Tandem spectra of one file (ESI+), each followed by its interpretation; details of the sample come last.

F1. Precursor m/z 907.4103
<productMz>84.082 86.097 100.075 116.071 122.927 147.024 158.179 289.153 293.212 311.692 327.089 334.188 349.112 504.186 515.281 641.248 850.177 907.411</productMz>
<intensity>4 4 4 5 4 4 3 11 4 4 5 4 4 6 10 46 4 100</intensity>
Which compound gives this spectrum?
Small ions: 116.071 C5H10NO2+, 86.097 C5H12N+, 84.082 C5H10N+. No confident formula. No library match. tR 6.2 min.

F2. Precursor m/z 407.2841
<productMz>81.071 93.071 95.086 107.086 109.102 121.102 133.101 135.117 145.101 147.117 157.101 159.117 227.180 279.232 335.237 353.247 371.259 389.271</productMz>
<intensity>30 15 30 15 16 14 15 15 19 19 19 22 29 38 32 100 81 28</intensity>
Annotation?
Small ions: 159.117 C12H15+, 157.101 C12H13+, 147.117 C11H15+, 145.101 C11H13+, 135.117 C10H15+, 133.101 C10H13+, 121.102 C9H13+, 109.102 C8H13+, 107.086 C8H11+, 95.086 C7H11+, 93.071 C7H9+, 81.071 C6H9+. No confident formula. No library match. tR 6.4 min.

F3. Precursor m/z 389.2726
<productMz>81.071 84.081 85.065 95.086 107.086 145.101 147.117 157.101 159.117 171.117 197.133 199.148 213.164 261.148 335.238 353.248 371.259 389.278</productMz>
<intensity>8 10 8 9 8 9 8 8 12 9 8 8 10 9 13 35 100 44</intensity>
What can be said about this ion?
Small ions: 171.117 C13H15+, 159.117 C12H15+, 157.101 C12H13+, 147.117 C11H15+, 145.101 C11H13+, 107.086 C8H11+, 95.086 C7H11+, 85.065 C5H9O+, 84.081 C5H10N+, 81.071 C6H9+. No confident formula. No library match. tR 6.2 min.

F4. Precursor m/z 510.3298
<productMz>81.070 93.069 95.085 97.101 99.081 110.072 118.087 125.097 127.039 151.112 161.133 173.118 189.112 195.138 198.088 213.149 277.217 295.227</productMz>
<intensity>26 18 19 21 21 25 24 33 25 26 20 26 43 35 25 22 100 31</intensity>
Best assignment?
Small ions: 173.118 C9H17O3+, 161.133 C12H17+, 127.039 C6H7O3+, 125.097 C8H13O+, 118.087 C5H12NO2+, 99.081 C6H11O+, 97.101 C7H13+, 95.085 C7H11+, 93.069 C7H9+, 81.070 C6H9+. No confident formula. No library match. tR 5.9 min.

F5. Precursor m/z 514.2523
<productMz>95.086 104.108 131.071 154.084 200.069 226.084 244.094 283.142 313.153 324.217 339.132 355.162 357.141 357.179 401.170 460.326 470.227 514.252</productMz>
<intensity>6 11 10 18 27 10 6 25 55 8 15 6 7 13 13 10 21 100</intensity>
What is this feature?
Small ions: 131.071 C6H11O3+, 104.108 C5H14NO+, 95.086 C7H11+. No confident formula. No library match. tR 6.9 min.

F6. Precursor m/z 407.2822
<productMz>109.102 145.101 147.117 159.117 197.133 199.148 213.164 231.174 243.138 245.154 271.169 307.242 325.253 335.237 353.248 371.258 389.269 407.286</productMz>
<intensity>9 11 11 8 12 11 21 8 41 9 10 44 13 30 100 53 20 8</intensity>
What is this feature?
[M+H]+ of C24H38O5, probably 3-alpha-7-beta-12-keto, CC(CCC(=O)O)C1CCC2C3C(O)CC4CC(O)CCC4(C)C3CC(=O)C12C. Confidence 0.75. tR 6.8 min.
Ranked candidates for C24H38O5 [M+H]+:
- 3-alpha-7-beta-12-keto, CC(CCC(=O)O)C1CCC2C3C(O)CC4CC(O)CCC4(C)C3CC(=O)C12C 75%
- something else 25%
Peak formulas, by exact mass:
- m/z 389.269 C24H37O4+ (loss of H2O)
- m/z 371.258 C24H35O3+ (loss of 2 H2O)
- m/z 353.248 C24H33O2+ (loss of 3 H2O)
- m/z 335.237 C24H31O+ (loss of H8O4)
- m/z 325.253 C23H33O+ (loss of CH6O4)
- m/z 307.242 C23H31+ (loss of CH8O5)
- m/z 245.154 C16H21O2+ (loss of C8H18O3)
- m/z 231.174 C16H23O+ (loss of C8H16O4)
- m/z 213.164 C16H21+ (loss of C8H18O5)
- m/z 199.148 C15H19+
- m/z 197.133 C15H17+
- m/z 159.117 C12H15+
- m/z 147.117 C11H15+
- m/z 145.101 C11H13+
- m/z 109.102 C8H13+

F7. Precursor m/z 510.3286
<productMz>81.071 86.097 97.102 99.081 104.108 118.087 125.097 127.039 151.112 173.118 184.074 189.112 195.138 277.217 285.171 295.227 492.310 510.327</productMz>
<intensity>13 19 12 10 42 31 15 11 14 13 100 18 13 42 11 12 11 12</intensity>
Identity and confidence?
Small ions: 173.118 C9H17O3+, 151.112 C10H15O+, 127.039 C6H7O3+, 125.097 C8H13O+, 118.087 C5H12NO2+, 104.108 C5H14NO+, 99.081 C6H11O+, 97.102 C7H13+, 86.097 C5H12N+, 81.071 C6H9+. No confident formula. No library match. tR 6.0 min.

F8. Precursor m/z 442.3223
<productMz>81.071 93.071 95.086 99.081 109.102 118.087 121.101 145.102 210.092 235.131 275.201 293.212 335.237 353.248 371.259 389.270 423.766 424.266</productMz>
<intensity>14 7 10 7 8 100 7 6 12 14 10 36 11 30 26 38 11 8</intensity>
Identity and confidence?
Small ions: 145.102 C11H13+, 121.101 C9H13+, 118.087 C5H12NO2+, 109.102 C8H13+, 99.081 C6H11O+, 95.086 C7H11+, 93.071 C7H9+, 81.071 C6H9+. No confident formula. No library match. tR 6.5 min.

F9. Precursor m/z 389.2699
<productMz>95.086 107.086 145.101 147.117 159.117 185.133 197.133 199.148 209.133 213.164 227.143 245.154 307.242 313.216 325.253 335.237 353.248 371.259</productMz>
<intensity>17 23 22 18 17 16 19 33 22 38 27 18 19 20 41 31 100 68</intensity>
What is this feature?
The ion is C24H37O4+. A better scan would help confirm this. Confidence 0.98. tR 6.0 min.
Peak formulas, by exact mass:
- m/z 371.259 C24H35O3+ (loss of H2O)
- m/z 353.248 C24H33O2+ (loss of 2 H2O)
- m/z 335.237 C24H31O+ (loss of 3 H2O)
- m/z 325.253 C23H33O+ (loss of CH2O2 + H2O)
- m/z 313.216 C21H29O2+ (loss of C3H8O2)
- m/z 307.242 C23H31+ (loss of CH6O4)
- m/z 245.154 C16H21O2+ (loss of C8H16O2)
- m/z 227.143 C16H19O+ (loss of C8H18O3)
- m/z 213.164 C16H21+ (loss of C8H16O4)
- m/z 209.133 C16H17+ (loss of C8H20O4)
- m/z 199.148 C15H19+ (loss of C9H18O4)
- m/z 197.133 C15H17+ (loss of C9H20O4)
- m/z 185.133 C14H17+
- m/z 159.117 C12H15+
- m/z 147.117 C11H15+
- m/z 145.101 C11H13+
- m/z 107.086 C8H11+
- m/z 95.086 C7H11+

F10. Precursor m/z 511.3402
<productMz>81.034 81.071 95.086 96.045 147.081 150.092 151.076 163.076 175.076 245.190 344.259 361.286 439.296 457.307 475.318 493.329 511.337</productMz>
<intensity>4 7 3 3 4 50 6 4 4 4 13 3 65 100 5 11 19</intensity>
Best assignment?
Likely formula C27H46N2O7 ([M+H]+, ion C27H47N2O7+). Confidence 0.78. tR 6.6 min.
Peak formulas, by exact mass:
- m/z 511.337 precursor
- m/z 493.329 C27H45N2O6+ (loss of H2O)
- m/z 475.318 C27H43N2O5+ (loss of 2 H2O)
- m/z 457.307 C27H41N2O4+ (loss of 3 H2O)
- m/z 439.296 C27H39N2O3+ (loss of H8O4)
- m/z 344.259 C22H34NO2+ (loss of C5H13NO5)
- m/z 245.190 C17H25O+
- m/z 175.076 C11H11O2+
- m/z 151.076 C9H11O2+
- m/z 150.092 C9H12NO+
- m/z 147.081 C10H11O+
- m/z 81.071 C6H9+

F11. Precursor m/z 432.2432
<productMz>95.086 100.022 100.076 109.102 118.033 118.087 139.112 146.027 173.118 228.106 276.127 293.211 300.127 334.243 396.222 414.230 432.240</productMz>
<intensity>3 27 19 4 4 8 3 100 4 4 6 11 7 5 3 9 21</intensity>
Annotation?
Likely formula C21H37NO6S ([M+H]+, ion C21H38NO6S+). A better scan would help confirm this. Confidence 0.72. tR 6.4 min.
Ranked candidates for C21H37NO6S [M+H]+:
- CCCCCC(O)C(C=CC(=O)CCCCCCCC(=O)O)SCC(N)C(=O)O (in silico) 9%
- CCCCCC1OC1C(CC(=O)CCCCCCCC(=O)O)SCC(N)C(=O)O (in silico) 5%
- something else 86%
Peak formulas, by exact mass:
- m/z 432.240 precursor
- m/z 414.230 C21H36NO5S+ (loss of H2O)
- m/z 334.243 C17H36NO3S+ (loss of C4H2O3)
- m/z 300.127 C14H22NO4S+ (loss of C7H16O2)
- m/z 293.211 C18H29O3+ (loss of C3H9NO3S)
- m/z 276.127 C12H22NO4S+ (loss of C9H16O2)
- m/z 228.106 C11H18NO2S+
- m/z 146.027 C5H8NO2S+
- m/z 118.087 C5H12NO2+
- m/z 100.076 C5H10NO+
- m/z 100.022 C4H6NS+

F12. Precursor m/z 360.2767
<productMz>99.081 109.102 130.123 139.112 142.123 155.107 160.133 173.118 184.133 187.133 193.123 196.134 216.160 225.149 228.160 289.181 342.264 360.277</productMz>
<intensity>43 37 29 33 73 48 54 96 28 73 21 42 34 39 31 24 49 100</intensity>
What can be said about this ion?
Likely formula C19H37NO5 ([M+H]+, ion C19H38NO5+). Confidence 0.85. tR 6.2 min.
Peak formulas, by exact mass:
- m/z 360.277 precursor
- m/z 342.264 C19H36NO4+ (loss of H2O)
- m/z 228.160 C12H22NO3+ (loss of C7H16O2)
- m/z 216.160 C11H22NO3+ (loss of C8H16O2)
- m/z 196.134 C11H18NO2+ (loss of C8H20O3)
- m/z 193.123 C12H17O2+ (loss of C7H21NO3)
- m/z 187.133 C10H19O3+ (loss of C9H19NO2)
- m/z 184.133 C10H18NO2+ (loss of C9H20O3)
- m/z 173.118 C9H17O3+ (loss of C10H21NO2)
- m/z 160.133 C8H18NO2+
- m/z 155.107 C9H15O2+
- m/z 142.123 C8H16NO+
- m/z 139.112 C9H15O+
- m/z 130.123 C7H16NO+
- m/z 109.102 C8H13+
- m/z 99.081 C6H11O+

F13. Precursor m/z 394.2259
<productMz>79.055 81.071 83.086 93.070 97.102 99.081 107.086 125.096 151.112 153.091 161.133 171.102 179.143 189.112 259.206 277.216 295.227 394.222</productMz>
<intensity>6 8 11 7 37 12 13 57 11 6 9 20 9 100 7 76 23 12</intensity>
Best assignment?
Small ions: 161.133 C12H17+, 125.096 C8H13O+, 107.086 C8H11+, 99.081 C6H11O+, 97.102 C7H13+, 93.070 C7H9+, 83.086 C6H11+, 81.071 C6H9+, 79.055 C6H7+. No confident formula. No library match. tR 6.5 min.

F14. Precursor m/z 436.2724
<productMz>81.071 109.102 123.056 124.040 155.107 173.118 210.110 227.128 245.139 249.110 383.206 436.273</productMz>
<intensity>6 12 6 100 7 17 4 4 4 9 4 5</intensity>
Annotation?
Small ions: 124.040 C6H6NO2+, 123.056 C6H7N2O+, 109.102 C8H13+, 81.071 C6H9+. Candidate ion formulas, none certain: C21H42NO6S+ 0.15. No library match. tR 6.0 min.

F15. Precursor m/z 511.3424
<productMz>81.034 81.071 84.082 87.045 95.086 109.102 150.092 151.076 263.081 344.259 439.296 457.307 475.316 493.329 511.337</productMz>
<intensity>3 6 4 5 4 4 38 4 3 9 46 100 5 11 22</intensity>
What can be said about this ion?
Small ions: 150.092 C9H12NO+, 81.071 C6H9+. No confident formula. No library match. tR 6.7 min.

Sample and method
Species: Mus musculus
Acquired on: Q Exactive
Preparation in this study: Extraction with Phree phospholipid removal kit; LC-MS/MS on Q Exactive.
Study design: Non-targeted metabolomics of mouse fecal and plasma samples from a prebiotic (inulin) feeding study.
Sample metadata: extract: Phree phospholipid removal kit; material: feces; treatment: inulin prebiotic
Study: Plasma and Fecal Samples
MassIVE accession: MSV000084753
